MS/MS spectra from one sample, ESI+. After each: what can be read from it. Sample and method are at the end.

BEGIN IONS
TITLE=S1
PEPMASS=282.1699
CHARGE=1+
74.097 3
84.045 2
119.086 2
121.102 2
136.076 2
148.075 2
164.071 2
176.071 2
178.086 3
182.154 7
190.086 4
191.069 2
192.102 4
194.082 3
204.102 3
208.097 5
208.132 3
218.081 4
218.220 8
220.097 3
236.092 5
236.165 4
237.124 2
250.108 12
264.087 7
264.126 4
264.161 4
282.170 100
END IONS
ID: Ion formula probably C15H24NO4+. It comes off at 101 s.

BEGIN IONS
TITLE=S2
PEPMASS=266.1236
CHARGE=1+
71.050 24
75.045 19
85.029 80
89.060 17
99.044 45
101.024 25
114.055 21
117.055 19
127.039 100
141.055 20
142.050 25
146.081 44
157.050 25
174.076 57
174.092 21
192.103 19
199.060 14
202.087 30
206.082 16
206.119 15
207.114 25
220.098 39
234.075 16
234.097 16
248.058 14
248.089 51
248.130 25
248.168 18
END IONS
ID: Ion formula probably C10H20NO7+. This spectrum alone may not be enough to confirm it. It comes off at 101 s.
Fragment ions: m/z 199.060 C9H11O5+ | m/z 174.076 C7H12NO4+ | m/z 157.050 C7H9O4+ | m/z 141.055 C7H9O3+ | m/z 127.039 C6H7O3+ | m/z 117.055 C5H9O3+ | m/z 101.024 C4H5O3+ | m/z 99.044 C5H7O2+ | m/z 89.060 C4H9O2+ | m/z 85.029 C4H5O2+ | m/z 75.045 C3H7O2+ | m/z 71.050 C4H7O+

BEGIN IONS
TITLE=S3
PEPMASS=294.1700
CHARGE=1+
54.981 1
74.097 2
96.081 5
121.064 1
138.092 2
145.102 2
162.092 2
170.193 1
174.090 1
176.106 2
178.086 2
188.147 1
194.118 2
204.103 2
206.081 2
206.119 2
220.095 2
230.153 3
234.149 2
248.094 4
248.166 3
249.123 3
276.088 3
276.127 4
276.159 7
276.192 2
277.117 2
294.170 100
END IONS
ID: Composition C16H24NO4+; not identified further. It comes off at 102 s.

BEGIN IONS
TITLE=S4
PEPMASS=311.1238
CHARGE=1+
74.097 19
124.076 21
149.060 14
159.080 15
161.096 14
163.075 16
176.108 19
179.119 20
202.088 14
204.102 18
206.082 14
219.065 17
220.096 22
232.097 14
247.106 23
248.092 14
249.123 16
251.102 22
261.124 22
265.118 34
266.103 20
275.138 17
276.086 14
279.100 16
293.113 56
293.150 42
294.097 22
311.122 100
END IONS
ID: Mass differences fit H2O to 293.113, CH3NO to 266.103, C2H4O2 to 251.102. Fragments with one fitting formula: 161.096 C11H13O+, 124.076 C7H10NO+, 74.097 C4H12N+. It comes off at 103 s.

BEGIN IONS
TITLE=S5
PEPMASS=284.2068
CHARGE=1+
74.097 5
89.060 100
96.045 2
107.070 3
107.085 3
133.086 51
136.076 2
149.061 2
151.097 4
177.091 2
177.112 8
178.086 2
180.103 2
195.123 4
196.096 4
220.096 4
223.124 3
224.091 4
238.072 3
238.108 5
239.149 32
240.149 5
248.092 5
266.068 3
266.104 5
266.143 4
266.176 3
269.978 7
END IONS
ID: Ion C12H30NO6+, likely [M+NH4]+ of C12H26O6; structure open. Likely class: Organooxygen compounds. It comes off at 105 s.
Chance of each structure for C12H26O6 [M+NH4]+: 3,6,9,12,15-Pentaoxaheptadecan-1-ol, CCOCCOCCOCCOCCOCCO (41%) | other (59%)
Fragment ions: m/z 239.149 C10H23O6+ | m/z 133.086 C6H13O3+ | m/z 89.060 C4H9O2+

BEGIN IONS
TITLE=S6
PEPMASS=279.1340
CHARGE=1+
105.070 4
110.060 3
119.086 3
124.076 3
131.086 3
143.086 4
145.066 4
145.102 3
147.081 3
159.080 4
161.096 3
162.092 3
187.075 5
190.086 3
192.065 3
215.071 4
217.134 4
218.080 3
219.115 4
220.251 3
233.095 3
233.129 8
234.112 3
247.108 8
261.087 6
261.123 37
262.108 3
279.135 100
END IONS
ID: Ion formula probably C14H19N2O4+. It comes off at 105 s.
Fragment ions: m/z 279.135 C14H19N2O4+ precursor | m/z 262.108 C14H16NO4+ | m/z 261.123 C14H17N2O3+ | m/z 247.108 C13H15N2O3+ | m/z 234.112 C13H16NO3+ | m/z 233.129 C13H17N2O2+ | m/z 217.134 C13H17N2O+ | m/z 215.071 C13H11O3+ | m/z 192.065 C10H10NO3+ | m/z 190.086 C11H12NO2+ | m/z 187.075 C12H11O2+ | m/z 162.092 C10H12NO+ | m/z 161.096 C11H13O+ | m/z 159.080 C11H11O+ | m/z 147.081 C10H11O+ | m/z 145.102 C11H13+ | m/z 145.066 C10H9O+ | m/z 143.086 C11H11+ | m/z 131.086 C10H11+ | m/z 124.076 C7H10NO+ | m/z 119.086 C9H11+ | m/z 110.060 C6H8NO+ | m/z 105.070 C8H9+

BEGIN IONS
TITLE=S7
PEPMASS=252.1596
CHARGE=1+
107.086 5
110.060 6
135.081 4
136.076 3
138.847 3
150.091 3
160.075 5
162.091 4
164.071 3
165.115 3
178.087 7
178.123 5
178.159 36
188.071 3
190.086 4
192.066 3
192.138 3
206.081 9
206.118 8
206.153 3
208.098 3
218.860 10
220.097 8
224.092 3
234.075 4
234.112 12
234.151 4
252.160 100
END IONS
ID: Ion formula probably C14H22NO3+. It comes off at 106 s.
Fragment ions: m/z 252.160 C14H22NO3+ precursor | m/z 234.151 C14H20NO2+ | m/z 208.098 C11H14NO3+ | m/z 206.118 C12H16NO2+ | m/z 192.138 C12H18NO+ | m/z 178.159 C12H20N+ | m/z 178.123 C11H16NO+ | m/z 178.087 C10H12NO2+ | m/z 164.071 C9H10NO2+ | m/z 150.091 C9H12NO+ | m/z 136.076 C8H10NO+ | m/z 135.081 C9H11O+ | m/z 110.060 C6H8NO+ | m/z 107.086 C8H11+

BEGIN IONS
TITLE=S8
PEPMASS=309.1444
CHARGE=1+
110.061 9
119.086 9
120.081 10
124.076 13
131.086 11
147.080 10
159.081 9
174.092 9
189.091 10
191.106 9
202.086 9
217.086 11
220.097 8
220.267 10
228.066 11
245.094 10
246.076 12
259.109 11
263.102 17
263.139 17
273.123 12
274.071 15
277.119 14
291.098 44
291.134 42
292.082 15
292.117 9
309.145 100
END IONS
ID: Ion formula probably C15H21N2O5+. It comes off at 107 s.
Fragment ions: m/z 309.145 C15H21N2O5+ precursor | m/z 277.119 C14H17N2O4+ | m/z 263.139 C14H19N2O3+ | m/z 259.109 C14H15N2O3+ | m/z 246.076 C13H12NO4+ | m/z 245.094 C13H13N2O3+ | m/z 228.066 C13H10NO3+ | m/z 220.097 C12H14NO3+ | m/z 217.086 C13H13O3+ | m/z 202.086 C12H12NO2+ | m/z 189.091 C12H13O2+ | m/z 174.092 C11H12NO+ | m/z 159.081 C11H11O+ | m/z 147.080 C10H11O+ | m/z 131.086 C10H11+ | m/z 124.076 C7H10NO+ | m/z 120.081 C8H10N+ | m/z 119.086 C9H11+ | m/z 110.061 C6H8NO+

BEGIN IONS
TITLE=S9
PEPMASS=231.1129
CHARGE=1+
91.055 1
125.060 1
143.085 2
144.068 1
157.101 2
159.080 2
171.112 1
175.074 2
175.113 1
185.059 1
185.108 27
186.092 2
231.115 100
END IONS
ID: Ion C13H15N2O2+, likely [M+H]+ of C13H14N2O2; structure open. It comes off at 108 s.
Fragment ions: m/z 231.115 C13H15N2O2+ precursor | m/z 186.092 C12H12NO+ | m/z 185.108 C12H13N2+ | m/z 175.113 C12H15O+ | m/z 159.080 C11H11O+ | m/z 157.101 C12H13+ | m/z 143.085 C11H11+ | m/z 91.055 C7H7+

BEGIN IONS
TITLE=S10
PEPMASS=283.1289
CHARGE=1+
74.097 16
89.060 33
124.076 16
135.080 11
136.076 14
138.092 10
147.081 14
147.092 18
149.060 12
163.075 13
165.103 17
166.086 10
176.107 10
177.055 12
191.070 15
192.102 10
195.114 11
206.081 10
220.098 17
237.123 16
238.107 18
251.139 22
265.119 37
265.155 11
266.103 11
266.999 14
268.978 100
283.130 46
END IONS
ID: Ion formula probably C13H19N2O5+. It comes off at 109 s.
Fragment ions: m/z 283.130 C13H19N2O5+ precursor | m/z 266.103 C13H16NO5+ | m/z 265.119 C13H17N2O4+ | m/z 220.098 C12H14NO3+ | m/z 206.081 C11H12NO3+ | m/z 195.114 C10H15N2O2+ | m/z 192.102 C11H14NO2+ | m/z 191.070 C11H11O3+ | m/z 177.055 C10H9O3+ | m/z 176.107 C11H14NO+ | m/z 166.086 C9H12NO2+ | m/z 165.103 C9H13N2O+ | m/z 163.075 C10H11O2+ | m/z 149.060 C9H9O2+ | m/z 147.092 C9H11N2+ | m/z 147.081 C10H11O+ | m/z 138.092 C8H12NO+ | m/z 136.076 C8H10NO+ | m/z 135.080 C9H11O+ | m/z 124.076 C7H10NO+ | m/z 89.060 C4H9O2+ | m/z 74.097 C4H12N+

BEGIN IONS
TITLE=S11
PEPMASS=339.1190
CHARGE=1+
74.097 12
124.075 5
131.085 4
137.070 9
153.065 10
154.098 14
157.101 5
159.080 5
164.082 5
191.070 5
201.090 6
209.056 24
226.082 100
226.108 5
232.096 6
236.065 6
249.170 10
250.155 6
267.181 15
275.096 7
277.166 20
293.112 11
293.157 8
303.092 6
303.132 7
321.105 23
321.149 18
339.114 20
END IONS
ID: Ion formula probably C15H19N2O7+. A better scan would help confirm this. It comes off at 109 s.

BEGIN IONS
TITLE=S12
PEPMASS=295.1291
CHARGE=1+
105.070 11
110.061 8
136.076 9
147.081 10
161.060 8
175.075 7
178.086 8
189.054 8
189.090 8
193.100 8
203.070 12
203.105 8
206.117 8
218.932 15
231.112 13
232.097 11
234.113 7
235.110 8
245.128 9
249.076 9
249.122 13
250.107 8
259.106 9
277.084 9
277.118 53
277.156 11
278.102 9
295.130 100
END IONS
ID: Ion C14H19N2O5+, likely [M+H]+ of C14H18N2O5; structure open. It comes off at 110 s.
Fragment ions: m/z 295.130 C14H19N2O5+ precursor | m/z 277.118 C14H17N2O4+ | m/z 250.107 C13H16NO4+ | m/z 249.076 C13H13O5+ | m/z 234.113 C13H16NO3+ | m/z 203.070 C12H11O3+ | m/z 178.086 C10H12NO2+ | m/z 161.060 C10H9O2+ | m/z 147.081 C10H11O+ | m/z 136.076 C8H10NO+ | m/z 110.061 C6H8NO+ | m/z 105.070 C8H9+

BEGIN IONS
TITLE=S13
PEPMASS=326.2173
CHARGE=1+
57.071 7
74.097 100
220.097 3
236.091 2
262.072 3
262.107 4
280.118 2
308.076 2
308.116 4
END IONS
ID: Fragments with one fitting formula: 74.097 C4H12N+, 57.071 C4H9+. Candidate ion formulas, none certain: C14H32NO7+ (39% of fragment height). It comes off at 111 s.

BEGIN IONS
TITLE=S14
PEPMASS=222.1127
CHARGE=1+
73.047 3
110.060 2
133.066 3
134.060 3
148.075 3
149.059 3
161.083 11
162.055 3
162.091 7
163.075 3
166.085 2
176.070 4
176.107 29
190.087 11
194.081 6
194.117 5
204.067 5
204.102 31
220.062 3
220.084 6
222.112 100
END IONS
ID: Ion C12H16NO3+, likely [M+H]+ of C12H15NO3; structure open. It comes off at 111 s.
Fragment ions: m/z 222.112 C12H16NO3+ precursor | m/z 204.102 C12H14NO2+ | m/z 190.087 C11H12NO2+ | m/z 176.107 C11H14NO+ | m/z 176.070 C10H10NO2+ | m/z 162.091 C10H12NO+ | m/z 162.055 C9H8NO2+ | m/z 161.083 C10H11NO+• | m/z 134.060 C8H8NO+ | m/z 133.066 C9H9O+ | m/z 110.060 C6H8NO+

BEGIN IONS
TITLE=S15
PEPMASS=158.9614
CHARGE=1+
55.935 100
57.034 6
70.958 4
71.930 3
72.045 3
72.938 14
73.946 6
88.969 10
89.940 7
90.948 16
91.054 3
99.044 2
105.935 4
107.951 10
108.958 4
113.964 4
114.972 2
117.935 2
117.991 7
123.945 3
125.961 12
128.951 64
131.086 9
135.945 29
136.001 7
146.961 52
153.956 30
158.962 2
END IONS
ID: Likely inorganic or metal-containing ion. It comes off at 112 s.

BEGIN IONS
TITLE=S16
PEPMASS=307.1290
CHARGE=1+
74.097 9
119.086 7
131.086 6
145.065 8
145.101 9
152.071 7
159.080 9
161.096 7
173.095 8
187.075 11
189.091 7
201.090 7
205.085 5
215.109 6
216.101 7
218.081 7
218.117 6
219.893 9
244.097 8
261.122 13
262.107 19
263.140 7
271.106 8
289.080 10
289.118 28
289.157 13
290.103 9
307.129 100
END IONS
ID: Ion C15H19N2O5+, likely [M+H]+ of C15H18N2O5; structure open. It comes off at 113 s.
Fragment ions: m/z 307.129 C15H19N2O5+ precursor | m/z 290.103 C15H16NO5+ | m/z 289.118 C15H17N2O4+ | m/z 263.140 C14H19N2O3+ | m/z 244.097 C14H14NO3+ | m/z 218.117 C13H16NO2+ | m/z 189.091 C12H13O2+ | m/z 187.075 C12H11O2+ | m/z 161.096 C11H13O+ | m/z 159.080 C11H11O+ | m/z 152.071 C8H10NO2+ | m/z 145.101 C11H13+ | m/z 145.065 C10H9O+ | m/z 131.086 C10H11+ | m/z 119.086 C9H11+ | m/z 74.097 C4H12N+

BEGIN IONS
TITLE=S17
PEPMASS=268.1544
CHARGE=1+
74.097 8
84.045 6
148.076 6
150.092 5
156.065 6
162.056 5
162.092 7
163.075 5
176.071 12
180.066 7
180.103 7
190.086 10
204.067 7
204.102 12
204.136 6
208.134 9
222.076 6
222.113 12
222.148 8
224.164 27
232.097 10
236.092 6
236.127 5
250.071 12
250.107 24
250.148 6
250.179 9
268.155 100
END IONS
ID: Composition C14H22NO4+; not identified further. It comes off at 114 s.

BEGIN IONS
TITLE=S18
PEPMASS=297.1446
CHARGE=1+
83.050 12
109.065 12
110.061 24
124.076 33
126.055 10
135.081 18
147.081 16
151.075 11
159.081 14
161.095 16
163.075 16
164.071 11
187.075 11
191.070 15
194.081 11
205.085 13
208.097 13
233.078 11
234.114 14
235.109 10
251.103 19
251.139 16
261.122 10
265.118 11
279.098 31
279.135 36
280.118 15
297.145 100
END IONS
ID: Ion C14H21N2O5+, likely [M+H]+ of C14H20N2O5; structure open. It comes off at 116 s.
Fragment ions: m/z 297.145 C14H21N2O5+ precursor | m/z 280.118 C14H18NO5+ | m/z 279.135 C14H19N2O4+ | m/z 265.118 C13H17N2O4+ | m/z 251.139 C13H19N2O3+ | m/z 251.103 C12H15N2O4+ | m/z 235.109 C12H15N2O3+ | m/z 234.114 C13H16NO3+ | m/z 208.097 C11H14NO3+ | m/z 194.081 C10H12NO3+ | m/z 191.070 C11H11O3+ | m/z 164.071 C9H10NO2+ | m/z 163.075 C10H11O2+ | m/z 159.081 C11H11O+ | m/z 151.075 C9H11O2+ | m/z 147.081 C10H11O+ | m/z 135.081 C9H11O+ | m/z 126.055 C6H8NO2+ | m/z 124.076 C7H10NO+ | m/z 110.061 C6H8NO+ | m/z 109.065 C7H9O+ | m/z 83.050 C5H7O+

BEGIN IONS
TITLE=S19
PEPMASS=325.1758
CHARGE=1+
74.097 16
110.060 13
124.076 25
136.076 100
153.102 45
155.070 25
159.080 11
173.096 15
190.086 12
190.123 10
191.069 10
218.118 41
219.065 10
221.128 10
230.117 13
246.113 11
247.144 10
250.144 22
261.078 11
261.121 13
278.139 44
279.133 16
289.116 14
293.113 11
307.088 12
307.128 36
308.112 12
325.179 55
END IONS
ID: Mass differences fit C2H5NO2 to 250.144. Fragments with one fitting formula: 155.070 C8H11O3+, 136.076 C8H10NO+, 124.076 C7H10NO+, 110.060 C6H8NO+, 74.097 C4H12N+. Often a marker: 136.076 (tyrosine immonium); isomers are possible. It comes off at 116 s.

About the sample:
Source given for the study: environmental samples
Mass spectrometer: Q Exactive HF
Preparation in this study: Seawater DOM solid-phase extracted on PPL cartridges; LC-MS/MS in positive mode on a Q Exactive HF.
Sample: material: seawater dissolved organic matter; extract: PPL solid-phase extraction; setting: ocean cast 67; method: LC-MS/MS positive mode, Q Exactive HF
Dataset: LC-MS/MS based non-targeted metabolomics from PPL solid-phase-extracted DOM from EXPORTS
